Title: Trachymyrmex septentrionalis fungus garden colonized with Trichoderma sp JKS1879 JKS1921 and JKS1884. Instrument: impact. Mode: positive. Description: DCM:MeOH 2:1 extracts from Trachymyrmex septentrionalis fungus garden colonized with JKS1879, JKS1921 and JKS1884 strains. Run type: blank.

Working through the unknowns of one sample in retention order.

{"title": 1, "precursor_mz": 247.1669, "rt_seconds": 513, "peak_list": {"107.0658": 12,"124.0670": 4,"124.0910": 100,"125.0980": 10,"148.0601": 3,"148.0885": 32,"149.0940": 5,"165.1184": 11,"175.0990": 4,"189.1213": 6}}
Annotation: Ion formula probably C12H19N6+. This scan alone may not settle the call. Some main peaks are unassigned, so the spectrum may be mixed.

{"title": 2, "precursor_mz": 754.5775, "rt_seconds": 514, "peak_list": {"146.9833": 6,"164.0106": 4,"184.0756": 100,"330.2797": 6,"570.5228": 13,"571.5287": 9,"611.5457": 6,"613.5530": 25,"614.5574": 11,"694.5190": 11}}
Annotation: Ion formula probably C43H81NO7P+. Class: Glycerophospholipids.
Fragment ions: 164.0106 C4H7NO4P+ | 330.2797 C22H36NO+ | 611.5457 C41H71O3+ (C2H10NO4P lost) | 694.5190 C40H73NO6P+ (C3H8O lost)

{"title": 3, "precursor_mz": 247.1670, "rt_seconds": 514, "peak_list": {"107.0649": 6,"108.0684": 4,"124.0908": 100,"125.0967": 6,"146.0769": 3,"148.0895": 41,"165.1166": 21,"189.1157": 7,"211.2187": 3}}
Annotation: Ion formula probably C12H19N6+. This scan alone may not settle the call. Some main peaks are unassigned, so the spectrum may be mixed.

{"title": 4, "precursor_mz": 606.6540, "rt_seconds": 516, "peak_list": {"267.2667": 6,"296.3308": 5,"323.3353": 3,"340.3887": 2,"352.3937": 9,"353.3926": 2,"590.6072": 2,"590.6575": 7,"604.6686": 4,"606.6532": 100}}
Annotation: Ion formula probably C41H84NO+. This scan alone may not settle the call.

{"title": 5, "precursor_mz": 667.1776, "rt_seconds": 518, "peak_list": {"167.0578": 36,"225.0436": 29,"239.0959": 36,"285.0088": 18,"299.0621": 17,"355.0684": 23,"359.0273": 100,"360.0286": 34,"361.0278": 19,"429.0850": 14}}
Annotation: Reads as siloxane background ion.

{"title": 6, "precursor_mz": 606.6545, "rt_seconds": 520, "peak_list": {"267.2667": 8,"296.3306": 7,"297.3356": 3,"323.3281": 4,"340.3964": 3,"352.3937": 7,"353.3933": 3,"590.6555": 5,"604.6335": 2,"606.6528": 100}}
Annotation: Ion formula probably C41H84NO+. This scan alone may not settle the call.

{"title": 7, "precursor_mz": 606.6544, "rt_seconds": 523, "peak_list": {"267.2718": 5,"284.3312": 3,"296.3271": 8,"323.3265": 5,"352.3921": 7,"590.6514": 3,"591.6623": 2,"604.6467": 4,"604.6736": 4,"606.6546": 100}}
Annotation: Ion formula probably C41H84NO+. This scan alone may not settle the call.

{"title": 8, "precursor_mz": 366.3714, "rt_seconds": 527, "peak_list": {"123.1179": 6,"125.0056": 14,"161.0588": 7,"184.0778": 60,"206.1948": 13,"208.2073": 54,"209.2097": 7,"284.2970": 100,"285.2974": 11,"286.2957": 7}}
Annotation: Likely formula C24H47NO ([M+H]+, ion C24H48NO+).
Fragment ions: 123.1179 C9H15+ | 208.2073 C14H26N+ (C10H22O lost) | 284.2970 C18H38NO+ (C6H10 lost)
Ranked candidates for C24H47NO [M+H]+: N-cyclohexyloctadecanamide, CCCCCCCCCCCCCCCCCC(=O)NC1CCCCC1 (0.46) | not listed (0.54)

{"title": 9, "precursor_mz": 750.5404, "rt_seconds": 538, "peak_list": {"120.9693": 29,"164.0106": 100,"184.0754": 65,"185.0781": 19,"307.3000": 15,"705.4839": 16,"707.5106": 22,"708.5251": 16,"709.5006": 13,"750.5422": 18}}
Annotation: Ion formula probably C41H78NNaO7P+. Class: Glycerophospholipids.
Fragment ions: 120.9693 C2H2O4P+ | 705.4839 C39H71NaO7P+ (C2H7N lost) | 750.5422 C41H78NNaO7P+ precursor

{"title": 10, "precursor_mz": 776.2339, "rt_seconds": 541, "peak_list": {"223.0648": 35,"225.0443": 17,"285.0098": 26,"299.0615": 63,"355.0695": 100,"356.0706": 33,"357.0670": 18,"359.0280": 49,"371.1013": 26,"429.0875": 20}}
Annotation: Reads as siloxane background ion.

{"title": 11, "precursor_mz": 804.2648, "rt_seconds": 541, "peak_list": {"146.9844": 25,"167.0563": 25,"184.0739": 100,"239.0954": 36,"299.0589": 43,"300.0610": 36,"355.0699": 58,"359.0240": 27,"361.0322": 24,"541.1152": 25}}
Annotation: Reads as siloxane background ion. This scan alone may not settle the call.

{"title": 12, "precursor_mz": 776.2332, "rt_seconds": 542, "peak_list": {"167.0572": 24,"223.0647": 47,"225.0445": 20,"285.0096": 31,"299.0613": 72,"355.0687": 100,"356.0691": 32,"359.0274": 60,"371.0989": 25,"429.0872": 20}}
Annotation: Reads as siloxane background ion.

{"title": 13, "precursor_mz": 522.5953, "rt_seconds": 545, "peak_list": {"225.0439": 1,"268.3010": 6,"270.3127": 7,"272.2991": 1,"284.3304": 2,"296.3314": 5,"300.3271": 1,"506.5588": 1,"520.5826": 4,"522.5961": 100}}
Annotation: Composition C36H76N+; not identified further. This scan alone may not settle the call.

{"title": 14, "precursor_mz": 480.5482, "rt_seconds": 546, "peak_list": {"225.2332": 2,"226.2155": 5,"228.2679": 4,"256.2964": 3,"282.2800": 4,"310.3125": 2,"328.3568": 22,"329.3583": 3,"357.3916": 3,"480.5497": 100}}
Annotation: Ion formula probably C33H70N+. This scan alone may not settle the call.

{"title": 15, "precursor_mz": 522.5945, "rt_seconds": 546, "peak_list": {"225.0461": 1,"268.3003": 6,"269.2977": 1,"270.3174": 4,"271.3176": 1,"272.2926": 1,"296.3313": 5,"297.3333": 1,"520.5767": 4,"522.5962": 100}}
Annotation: Composition C36H76N+; not identified further. This scan alone may not settle the call.
Fragment ions: 268.3003 C18H38N+ | 270.3174 C18H40N+ | 296.3313 C20H42N+ | 522.5962 C36H76N+ precursor

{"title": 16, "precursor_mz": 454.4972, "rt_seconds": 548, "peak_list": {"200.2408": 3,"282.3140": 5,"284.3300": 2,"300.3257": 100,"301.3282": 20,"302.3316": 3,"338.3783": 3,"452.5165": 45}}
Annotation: Ion formula probably C30H64NO+.
Fragment ions: 300.3257 C19H42NO+ (C11H22 lost)

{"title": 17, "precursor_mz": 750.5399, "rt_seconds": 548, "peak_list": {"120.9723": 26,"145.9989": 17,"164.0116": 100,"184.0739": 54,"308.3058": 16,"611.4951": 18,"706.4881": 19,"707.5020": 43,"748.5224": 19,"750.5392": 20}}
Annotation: Tentatively the lipid PE O-36:3 (C41H78NO7P, [M+Na]+).
Fragment ions: 145.9989 C2H6NNaO3P+ | 707.5020 C39H73NaO7P+ (C2H5N lost) | 750.5392 C41H78NNaO7P+ precursor

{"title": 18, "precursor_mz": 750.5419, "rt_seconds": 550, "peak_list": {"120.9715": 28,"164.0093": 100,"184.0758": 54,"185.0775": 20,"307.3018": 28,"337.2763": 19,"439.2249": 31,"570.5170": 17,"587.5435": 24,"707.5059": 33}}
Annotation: Tentatively the lipid PE O-36:3 (C41H78NO7P, [M+Na]+).
Fragment ions: 164.0093 C2H8NNaO4P+ | 184.0758 C12H10NO+ | 307.3018 C21H39O+ | 337.2763 C21H37O3+ | 439.2249 C21H37NaO6P+ | 707.5059 C39H73NaO7P+ (C2H5N lost)

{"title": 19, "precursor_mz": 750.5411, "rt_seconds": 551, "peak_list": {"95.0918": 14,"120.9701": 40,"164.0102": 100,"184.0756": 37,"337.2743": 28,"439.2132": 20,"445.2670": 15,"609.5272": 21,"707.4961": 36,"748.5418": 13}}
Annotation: Ion formula probably C41H78NNaO7P+. Class: Glycerophospholipids.
Fragment ions: 120.9701 C2H2O4P+ | 164.0102 C2H8NNaO4P+ | 439.2132 C20H35NNaO6P+•

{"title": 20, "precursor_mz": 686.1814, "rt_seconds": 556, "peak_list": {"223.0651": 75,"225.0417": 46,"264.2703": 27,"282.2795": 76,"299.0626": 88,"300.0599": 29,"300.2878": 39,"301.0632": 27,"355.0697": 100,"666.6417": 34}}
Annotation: Reads as siloxane background ion.

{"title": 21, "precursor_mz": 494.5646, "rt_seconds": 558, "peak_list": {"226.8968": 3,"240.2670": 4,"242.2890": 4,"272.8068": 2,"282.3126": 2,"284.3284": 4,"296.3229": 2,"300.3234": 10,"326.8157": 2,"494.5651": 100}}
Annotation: Ion formula probably C34H72N+.

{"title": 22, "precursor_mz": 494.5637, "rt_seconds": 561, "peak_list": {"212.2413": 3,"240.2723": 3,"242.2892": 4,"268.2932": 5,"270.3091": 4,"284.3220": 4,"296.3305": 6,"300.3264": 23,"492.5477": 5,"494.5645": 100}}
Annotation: Ion formula probably C34H72N+.

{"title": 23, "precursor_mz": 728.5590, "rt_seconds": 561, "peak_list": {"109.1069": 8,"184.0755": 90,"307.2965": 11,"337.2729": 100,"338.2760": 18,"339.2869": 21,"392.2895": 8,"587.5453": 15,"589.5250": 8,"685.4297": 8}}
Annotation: Ion formula probably C41H79NO7P+. This scan alone may not settle the call.

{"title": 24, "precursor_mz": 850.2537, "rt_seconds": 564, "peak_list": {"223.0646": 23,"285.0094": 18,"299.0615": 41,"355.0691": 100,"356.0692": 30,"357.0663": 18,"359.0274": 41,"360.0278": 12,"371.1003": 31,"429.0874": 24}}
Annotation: Reads as siloxane background ion.

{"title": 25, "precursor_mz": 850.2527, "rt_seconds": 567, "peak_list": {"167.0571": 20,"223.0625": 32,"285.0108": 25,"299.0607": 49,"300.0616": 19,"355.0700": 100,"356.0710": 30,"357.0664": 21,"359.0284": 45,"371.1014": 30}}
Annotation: Reads as siloxane background ion.

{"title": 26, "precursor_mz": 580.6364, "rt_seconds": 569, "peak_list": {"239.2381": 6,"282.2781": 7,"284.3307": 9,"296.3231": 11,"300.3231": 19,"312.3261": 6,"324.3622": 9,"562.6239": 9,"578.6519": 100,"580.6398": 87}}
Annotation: Ion formula probably C39H82NO+. This scan alone may not settle the call. Some main peaks are unassigned, so the spectrum may be mixed.

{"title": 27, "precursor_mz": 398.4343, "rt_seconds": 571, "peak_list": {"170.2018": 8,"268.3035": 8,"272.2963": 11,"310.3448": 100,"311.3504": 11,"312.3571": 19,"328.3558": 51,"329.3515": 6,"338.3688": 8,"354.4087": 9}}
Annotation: Ion formula probably C26H56NO+. This scan alone may not settle the call.

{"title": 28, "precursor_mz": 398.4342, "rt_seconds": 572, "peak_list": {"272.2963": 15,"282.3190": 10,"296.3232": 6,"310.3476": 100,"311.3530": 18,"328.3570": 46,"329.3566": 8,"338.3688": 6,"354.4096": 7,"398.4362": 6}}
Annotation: Ion formula probably C26H56NO+. This scan alone may not settle the call.
Fragment ions: 272.2963 C17H38NO+ (C9H18 lost) | 282.3190 C19H40N+ (C7H16O lost) | 310.3476 C21H44N+ (C5H12O lost) | 328.3570 C21H46NO+ (C5H10 lost) | 354.4096 C24H52N+ (C2H4O lost) | 398.4362 C26H56NO+ precursor

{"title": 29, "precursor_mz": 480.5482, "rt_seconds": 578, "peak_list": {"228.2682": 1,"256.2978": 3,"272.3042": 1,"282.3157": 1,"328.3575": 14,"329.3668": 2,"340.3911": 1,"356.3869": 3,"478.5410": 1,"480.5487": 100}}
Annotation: Ion formula probably C33H70N+. This scan alone may not settle the call.

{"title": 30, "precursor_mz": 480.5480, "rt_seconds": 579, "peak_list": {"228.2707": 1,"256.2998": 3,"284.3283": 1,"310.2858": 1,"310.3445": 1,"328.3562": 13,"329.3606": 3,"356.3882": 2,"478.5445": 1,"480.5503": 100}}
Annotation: Ion formula probably C33H70N+. This scan alone may not settle the call.

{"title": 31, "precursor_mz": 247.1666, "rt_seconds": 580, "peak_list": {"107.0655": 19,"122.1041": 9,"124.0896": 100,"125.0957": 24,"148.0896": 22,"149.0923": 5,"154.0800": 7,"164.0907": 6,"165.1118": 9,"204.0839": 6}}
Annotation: Composition C12H19N6+; not identified further. This scan alone may not settle the call. Some main peaks are unassigned, so the spectrum may be mixed.

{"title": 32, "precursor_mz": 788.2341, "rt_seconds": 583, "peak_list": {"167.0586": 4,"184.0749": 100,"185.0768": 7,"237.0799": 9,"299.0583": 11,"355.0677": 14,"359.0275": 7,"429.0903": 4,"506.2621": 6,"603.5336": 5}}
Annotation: Reads as siloxane background ion. This scan alone may not settle the call.

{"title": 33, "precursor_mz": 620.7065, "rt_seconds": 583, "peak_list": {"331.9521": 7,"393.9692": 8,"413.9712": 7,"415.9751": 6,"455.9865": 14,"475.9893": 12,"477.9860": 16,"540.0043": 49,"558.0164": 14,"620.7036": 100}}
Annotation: Reads as inorganic or metal-containing ion.

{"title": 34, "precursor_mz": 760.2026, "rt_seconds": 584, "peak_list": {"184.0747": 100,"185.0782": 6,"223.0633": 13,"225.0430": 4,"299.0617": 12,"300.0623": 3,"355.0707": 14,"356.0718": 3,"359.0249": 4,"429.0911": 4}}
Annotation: Reads as siloxane background ion. This scan alone may not settle the call.
